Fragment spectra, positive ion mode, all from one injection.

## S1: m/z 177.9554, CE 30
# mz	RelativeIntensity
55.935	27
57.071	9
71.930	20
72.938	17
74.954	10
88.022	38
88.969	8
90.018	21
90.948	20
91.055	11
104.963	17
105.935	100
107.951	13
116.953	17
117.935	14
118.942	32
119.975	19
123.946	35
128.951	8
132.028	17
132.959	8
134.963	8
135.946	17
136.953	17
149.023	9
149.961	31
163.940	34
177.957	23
Likely inorganic or metal-containing ion. Confidence 0.80. Retention 26.6 min.

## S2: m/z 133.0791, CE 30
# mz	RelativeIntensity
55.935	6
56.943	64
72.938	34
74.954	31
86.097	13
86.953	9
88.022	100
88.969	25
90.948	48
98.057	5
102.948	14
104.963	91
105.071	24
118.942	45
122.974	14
Ion formula probably C5H13N2S+. Much of the strong signal is not assigned to this ion. The spectrum may be mixed. Retention 26.6 min.

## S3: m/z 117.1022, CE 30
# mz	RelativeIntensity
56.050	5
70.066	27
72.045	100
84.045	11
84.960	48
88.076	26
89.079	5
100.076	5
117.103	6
Ion C5H13N2O+, likely [M+H]+ of C5H12N2O; structure open. Confidence 0.90. The spectrum may be mixed. Retention 26.6 min.
Chance of each structure for C5H12N2O [M+H]+: Tetramethylurea, CN(C)C(=O)N(C)C, p=56%; something else, p=44%

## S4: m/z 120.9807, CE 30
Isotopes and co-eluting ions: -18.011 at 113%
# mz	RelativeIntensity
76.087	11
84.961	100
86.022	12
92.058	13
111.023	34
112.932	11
Likely inorganic or metal-containing ion. This scan alone may not settle the call. Confidence 0.78. Retention 26.6 min.

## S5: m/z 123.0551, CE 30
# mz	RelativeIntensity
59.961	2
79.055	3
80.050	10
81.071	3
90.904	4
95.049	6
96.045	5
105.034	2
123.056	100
Tentatively Nicotinamide, NC(=O)c1cccnc1 (C6H6N2O, [M+H]+). Retention 26.6 min.

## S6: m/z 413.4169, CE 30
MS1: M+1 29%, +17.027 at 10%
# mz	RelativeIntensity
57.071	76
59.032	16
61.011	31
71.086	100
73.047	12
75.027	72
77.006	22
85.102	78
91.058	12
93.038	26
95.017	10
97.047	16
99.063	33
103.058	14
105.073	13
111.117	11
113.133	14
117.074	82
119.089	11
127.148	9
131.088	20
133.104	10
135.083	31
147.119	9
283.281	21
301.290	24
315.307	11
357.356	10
Fragments with one fitting formula: 113.133 C8H17+, 85.102 C6H13+. Retention 26.6 min.

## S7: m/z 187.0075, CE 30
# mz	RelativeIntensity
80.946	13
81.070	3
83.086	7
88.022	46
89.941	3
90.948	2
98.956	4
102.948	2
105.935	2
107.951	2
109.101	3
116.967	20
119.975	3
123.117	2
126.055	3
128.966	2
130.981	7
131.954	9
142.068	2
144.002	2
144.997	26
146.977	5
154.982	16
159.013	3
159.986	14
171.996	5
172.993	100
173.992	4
Precursor loses CH4O to 154.982, C2H2O to 144.997. Retention 26.6 min.

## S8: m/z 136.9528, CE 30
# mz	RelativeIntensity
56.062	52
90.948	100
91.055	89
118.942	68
Likely iron adduct ion: FeCH5O4+. This scan alone may not settle the call. Confidence 0.93. Retention 26.6 min.

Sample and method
Source: Homo sapiens
Acquired on: Agilent 6545 QTOF
Preparation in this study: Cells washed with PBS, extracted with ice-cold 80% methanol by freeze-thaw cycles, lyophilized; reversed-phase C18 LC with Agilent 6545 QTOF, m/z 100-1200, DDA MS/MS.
Genotype: control (empty vector)
Strain: MDA-MB-231
Extract: 80% methanol
Material: breast cancer cells
Sample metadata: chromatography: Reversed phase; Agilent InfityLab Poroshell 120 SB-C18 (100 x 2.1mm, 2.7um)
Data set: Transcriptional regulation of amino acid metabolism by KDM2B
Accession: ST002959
